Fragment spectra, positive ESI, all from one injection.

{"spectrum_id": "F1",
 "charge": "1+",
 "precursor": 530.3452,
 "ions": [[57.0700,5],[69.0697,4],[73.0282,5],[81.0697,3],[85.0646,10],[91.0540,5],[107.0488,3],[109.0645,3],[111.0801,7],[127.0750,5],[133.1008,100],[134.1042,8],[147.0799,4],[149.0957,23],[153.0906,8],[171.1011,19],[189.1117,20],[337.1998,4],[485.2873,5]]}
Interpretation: Ion C31H48NO6+, likely [M+NH4]+ of C31H44O6; structure open. Retention time: 459 s.

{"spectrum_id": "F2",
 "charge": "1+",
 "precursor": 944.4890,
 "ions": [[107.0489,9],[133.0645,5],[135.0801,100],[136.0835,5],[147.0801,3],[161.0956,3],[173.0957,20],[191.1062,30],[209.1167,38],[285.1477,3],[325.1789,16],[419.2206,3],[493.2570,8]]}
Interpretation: Ion C57H70NO11+, likely [M+NH4]+ of C57H66O11; structure open. Retention time: 459 s.
Ranked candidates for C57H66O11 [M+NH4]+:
  CC(C)(c1ccc(OCC(O)CO)cc1)c1ccc(OCC(O)COc2ccc(C(C)(C)c3ccc(OCC(O)COc4ccc(C(C)(C)c5ccc(OCC6CO6)cc5)cc4)cc3)cc2)cc1 (in silico): 0.16
  other: 0.84

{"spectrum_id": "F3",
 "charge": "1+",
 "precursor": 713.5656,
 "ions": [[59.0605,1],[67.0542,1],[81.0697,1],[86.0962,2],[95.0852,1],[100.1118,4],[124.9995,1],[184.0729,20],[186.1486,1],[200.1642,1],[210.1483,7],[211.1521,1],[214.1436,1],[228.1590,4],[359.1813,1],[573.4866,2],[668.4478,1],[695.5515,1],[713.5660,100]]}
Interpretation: Low-mass fragments fit 100.1118 C6H14N+, 86.0962 C5H12N+, 59.0605 C2H7N2+. Retention time: 459 s.

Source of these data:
Mass spectrometer: Q Exactive
Run type: pooled QC
Method: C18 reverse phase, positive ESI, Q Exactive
Study: Chemical and Genetic Fungal Diversity
Tags: LCMS, ALTERNARIA
Repository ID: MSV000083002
